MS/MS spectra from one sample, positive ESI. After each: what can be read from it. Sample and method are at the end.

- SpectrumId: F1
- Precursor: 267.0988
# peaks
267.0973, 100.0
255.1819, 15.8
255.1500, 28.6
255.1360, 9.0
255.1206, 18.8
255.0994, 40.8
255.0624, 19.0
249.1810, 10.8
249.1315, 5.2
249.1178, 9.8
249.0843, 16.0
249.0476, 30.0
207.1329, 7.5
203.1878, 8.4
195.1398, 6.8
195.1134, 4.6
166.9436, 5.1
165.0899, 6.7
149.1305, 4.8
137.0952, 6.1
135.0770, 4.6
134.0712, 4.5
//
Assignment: No confident match or formula. RT 0.5 min.

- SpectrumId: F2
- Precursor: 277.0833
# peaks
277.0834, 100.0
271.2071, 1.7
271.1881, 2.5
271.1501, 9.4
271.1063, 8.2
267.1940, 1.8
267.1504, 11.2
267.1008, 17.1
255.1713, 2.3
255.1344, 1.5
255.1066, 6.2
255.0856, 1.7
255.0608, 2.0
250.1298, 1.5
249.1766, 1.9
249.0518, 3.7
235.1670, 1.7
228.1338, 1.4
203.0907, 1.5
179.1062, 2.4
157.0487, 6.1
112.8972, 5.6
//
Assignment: Losses from the precursor: C2H4 to 249.0518, H3PO4 to 179.1062. RT 0.5 min.

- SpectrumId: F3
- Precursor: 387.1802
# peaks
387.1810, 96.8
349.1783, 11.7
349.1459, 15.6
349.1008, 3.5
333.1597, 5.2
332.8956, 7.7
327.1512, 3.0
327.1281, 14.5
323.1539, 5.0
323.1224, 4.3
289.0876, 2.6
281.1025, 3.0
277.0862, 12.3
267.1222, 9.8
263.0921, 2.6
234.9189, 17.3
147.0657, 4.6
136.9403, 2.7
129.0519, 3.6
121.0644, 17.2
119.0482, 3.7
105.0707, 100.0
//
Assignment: Tentative composition C22H27O6+. RT 0.5 min.
Peaks: 105.0707 C8H9+; 121.0644 C8H9O+; 147.0657 C6H11O4+; 267.1222 C14H19O5+ loss of C8H8O; 387.1810 C22H27O6+ (precursor)
Chance of each structure for C22H26O6 [M+H]+: Cc1ccc(C2OC3COC(c4ccc(C)cc4)OC3C(C(O)CO)O2)cc1: 0.48; not listed: 0.52

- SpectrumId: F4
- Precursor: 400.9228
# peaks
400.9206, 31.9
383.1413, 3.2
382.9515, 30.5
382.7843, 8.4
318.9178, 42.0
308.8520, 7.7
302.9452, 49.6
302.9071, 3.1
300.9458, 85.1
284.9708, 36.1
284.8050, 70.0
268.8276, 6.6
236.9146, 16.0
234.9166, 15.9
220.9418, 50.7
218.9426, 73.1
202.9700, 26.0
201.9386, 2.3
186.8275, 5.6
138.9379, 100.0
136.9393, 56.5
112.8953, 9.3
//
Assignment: Reads as inorganic or metal-containing ion. RT 0.4 min.

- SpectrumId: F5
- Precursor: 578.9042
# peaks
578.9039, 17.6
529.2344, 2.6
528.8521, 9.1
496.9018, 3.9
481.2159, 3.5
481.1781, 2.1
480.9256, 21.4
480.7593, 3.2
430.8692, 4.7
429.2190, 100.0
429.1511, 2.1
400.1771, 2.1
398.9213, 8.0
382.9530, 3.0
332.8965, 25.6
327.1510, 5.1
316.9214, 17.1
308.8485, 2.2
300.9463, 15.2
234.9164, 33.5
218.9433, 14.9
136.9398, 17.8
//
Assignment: Reads as inorganic or metal-containing ion. RT 0.5 min.

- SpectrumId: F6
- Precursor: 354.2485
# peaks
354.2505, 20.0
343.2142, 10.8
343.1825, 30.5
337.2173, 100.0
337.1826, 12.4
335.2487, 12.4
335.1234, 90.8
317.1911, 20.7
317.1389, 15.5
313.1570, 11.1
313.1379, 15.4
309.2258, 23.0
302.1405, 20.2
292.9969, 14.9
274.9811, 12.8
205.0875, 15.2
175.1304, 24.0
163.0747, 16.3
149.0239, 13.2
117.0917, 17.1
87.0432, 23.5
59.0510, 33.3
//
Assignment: Tentative composition C16H36NO7+. This spectrum alone may not be enough to confirm it. Some main peaks are unassigned, so the spectrum may be mixed. RT 0.1 min.

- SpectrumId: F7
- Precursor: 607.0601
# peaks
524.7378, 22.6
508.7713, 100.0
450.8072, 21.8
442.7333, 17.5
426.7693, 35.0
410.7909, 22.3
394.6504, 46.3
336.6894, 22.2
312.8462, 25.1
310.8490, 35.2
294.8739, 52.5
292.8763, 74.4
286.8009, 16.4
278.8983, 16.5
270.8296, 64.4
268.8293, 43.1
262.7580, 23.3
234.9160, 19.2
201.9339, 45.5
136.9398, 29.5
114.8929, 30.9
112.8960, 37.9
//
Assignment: Reads as inorganic or metal-containing ion. RT 0.4 min.

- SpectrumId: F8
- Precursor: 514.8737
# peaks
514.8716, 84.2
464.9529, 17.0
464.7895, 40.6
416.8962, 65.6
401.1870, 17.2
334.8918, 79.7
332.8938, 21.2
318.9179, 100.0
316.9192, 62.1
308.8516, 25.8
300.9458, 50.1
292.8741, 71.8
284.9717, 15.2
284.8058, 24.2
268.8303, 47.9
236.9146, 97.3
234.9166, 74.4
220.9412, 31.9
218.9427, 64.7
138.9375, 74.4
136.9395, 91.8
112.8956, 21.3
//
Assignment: Reads as inorganic or metal-containing ion. RT 0.4 min.

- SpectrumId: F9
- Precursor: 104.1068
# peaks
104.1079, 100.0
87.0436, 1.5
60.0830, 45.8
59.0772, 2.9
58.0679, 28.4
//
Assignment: Tentative composition C5H14NO+. A better scan would help confirm this. RT 0.4 min.

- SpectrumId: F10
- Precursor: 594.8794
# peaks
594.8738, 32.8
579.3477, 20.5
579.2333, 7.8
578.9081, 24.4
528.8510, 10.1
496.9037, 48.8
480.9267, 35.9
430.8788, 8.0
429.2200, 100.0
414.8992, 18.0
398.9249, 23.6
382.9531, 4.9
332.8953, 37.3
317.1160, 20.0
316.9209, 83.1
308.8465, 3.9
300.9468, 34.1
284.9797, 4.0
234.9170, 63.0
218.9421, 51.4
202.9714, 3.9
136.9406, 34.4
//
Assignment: Reads as inorganic or metal-containing ion. RT 0.5 min.

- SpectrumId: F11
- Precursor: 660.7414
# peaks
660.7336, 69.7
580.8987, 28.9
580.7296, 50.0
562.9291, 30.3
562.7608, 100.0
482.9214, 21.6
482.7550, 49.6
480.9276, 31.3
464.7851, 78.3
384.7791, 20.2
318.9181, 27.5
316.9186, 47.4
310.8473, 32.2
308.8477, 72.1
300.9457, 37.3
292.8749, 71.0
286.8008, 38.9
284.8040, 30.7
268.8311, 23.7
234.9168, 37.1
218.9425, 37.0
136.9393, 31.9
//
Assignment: Reads as inorganic or metal-containing ion. RT 0.4 min.

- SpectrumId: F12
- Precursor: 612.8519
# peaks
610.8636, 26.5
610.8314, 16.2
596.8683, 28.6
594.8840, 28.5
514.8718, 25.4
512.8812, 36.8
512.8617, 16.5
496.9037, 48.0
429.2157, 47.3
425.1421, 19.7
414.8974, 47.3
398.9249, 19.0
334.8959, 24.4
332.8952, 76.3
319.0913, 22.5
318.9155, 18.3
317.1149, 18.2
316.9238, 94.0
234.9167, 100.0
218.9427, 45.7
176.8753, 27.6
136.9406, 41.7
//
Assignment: Formula candidates: C12H13BrCl2KN2O15+ (score 0.56, explains 66%). The first would be C12H13BrCl2N2O15 as [M+K]+. Under C12H13BrCl2KN2O15+: peaks explained: 512.8617 C10H13BrCl2KO12+, 414.8974 C8H6Cl2KN2O11+, 136.9406 CH3ClKO3+. RT 0.5 min.

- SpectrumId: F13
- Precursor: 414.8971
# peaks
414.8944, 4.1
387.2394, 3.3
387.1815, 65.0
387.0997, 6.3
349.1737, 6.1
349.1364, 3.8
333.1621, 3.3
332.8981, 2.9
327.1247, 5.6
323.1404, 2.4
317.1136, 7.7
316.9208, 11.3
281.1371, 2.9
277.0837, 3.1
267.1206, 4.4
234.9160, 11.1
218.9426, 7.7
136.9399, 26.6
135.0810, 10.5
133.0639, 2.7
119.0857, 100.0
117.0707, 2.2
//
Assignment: Losses from the precursor: H3PO4 to 316.9208. By mass alone: 135.0810 C9H11O+, 119.0857 C9H11+. RT 0.5 min.

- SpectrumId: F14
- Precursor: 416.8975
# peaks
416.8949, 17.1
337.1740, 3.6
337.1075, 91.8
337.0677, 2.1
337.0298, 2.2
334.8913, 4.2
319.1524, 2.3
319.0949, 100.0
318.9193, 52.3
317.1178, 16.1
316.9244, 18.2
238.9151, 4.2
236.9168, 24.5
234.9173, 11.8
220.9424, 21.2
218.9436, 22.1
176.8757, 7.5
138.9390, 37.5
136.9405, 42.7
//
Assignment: Reads as inorganic or metal-containing ion. RT 0.4 min.

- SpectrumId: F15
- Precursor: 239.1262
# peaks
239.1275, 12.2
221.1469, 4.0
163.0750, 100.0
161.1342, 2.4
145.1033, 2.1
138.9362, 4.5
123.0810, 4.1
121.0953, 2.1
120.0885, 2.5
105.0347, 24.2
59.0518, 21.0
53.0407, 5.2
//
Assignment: C13H19O4+; most likely C13H18O4 as [M+H]+. No structure assigned. A better scan would help confirm this. RT 0.5 min.
Peaks: 123.0810 C8H11O+ loss of C5H8O3; 163.0750 C10H11O2+ loss of C3H8O2; 239.1275 C13H19O4+ (precursor)
Chance of each structure for C13H18O4 [M+H]+: 2-[2-(2-methoxyethoxy)ethoxy]-1-phenylethanone, COCCOCCOCC(=O)c1ccccc1: 0.11; 1-(2-hydroxypropoxy)propan-2-yl benzoate, CC(O)COCC(C)OC(=O)c1ccccc1: 0.07; not listed: 0.82

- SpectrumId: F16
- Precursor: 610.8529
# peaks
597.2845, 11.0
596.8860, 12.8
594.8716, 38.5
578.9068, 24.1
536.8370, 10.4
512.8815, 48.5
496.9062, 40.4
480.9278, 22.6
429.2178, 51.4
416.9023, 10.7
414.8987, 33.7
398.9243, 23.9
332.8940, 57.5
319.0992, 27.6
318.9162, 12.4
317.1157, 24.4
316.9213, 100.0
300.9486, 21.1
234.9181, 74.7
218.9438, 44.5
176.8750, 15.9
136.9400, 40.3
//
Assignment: Reads as inorganic or metal-containing ion. A better scan would help confirm this. RT 0.5 min.

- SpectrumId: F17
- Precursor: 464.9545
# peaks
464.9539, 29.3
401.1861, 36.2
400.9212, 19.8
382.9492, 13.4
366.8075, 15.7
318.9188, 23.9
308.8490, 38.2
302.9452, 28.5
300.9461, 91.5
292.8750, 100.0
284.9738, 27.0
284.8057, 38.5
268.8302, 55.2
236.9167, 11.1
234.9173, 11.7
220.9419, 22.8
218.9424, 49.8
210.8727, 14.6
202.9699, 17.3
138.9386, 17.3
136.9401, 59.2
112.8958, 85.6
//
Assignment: Reads as inorganic or metal-containing ion. RT 0.4 min.

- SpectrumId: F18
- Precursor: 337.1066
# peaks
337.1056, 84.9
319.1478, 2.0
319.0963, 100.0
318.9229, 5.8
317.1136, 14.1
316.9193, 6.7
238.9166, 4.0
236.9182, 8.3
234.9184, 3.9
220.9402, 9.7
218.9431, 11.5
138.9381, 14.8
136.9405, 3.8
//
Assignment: Losses from the precursor: H2O to 319.0963. Formula candidates: C20H17O5+ (score 0.46, explains 23%). RT 0.4 min.

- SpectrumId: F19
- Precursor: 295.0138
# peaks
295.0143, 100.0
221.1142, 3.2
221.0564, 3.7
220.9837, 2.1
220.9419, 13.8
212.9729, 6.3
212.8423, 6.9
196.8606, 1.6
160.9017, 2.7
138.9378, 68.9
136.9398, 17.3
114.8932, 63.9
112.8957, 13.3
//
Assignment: Reads as inorganic or metal-containing ion. RT 0.4 min.

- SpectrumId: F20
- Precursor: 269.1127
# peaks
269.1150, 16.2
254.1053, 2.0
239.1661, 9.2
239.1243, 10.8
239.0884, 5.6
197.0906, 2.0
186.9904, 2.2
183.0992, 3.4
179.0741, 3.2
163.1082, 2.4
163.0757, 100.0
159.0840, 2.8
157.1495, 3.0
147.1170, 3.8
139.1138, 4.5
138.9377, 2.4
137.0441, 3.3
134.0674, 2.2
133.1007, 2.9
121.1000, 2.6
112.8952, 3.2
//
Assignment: Tentative composition C12H17N2O5+. RT 0.5 min.
Peaks: 163.0757 C10H11O2+ loss of C2H6N2O3; 269.1150 C12H17N2O5+ (precursor)

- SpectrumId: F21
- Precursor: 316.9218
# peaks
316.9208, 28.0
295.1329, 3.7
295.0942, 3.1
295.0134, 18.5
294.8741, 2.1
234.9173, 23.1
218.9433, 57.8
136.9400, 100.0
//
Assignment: Probably not a sample metabolite as such: salt cluster ion, C4H9O8PNaK2+. RT 0.4 min.

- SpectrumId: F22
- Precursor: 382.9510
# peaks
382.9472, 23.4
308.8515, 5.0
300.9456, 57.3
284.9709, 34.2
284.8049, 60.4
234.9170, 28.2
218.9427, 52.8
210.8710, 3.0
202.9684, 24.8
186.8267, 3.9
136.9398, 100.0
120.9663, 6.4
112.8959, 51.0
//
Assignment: Reads as inorganic or metal-containing ion. RT 0.4 min.

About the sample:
Organism or sample type: Mus musculus
Sex: female
Method: QTOF positive mode
Genotype: ABCA1/ABCG1 double knockout, macrophage specific (LysM Cre)
Material: retinal tissue
Time: 1 year old
Project: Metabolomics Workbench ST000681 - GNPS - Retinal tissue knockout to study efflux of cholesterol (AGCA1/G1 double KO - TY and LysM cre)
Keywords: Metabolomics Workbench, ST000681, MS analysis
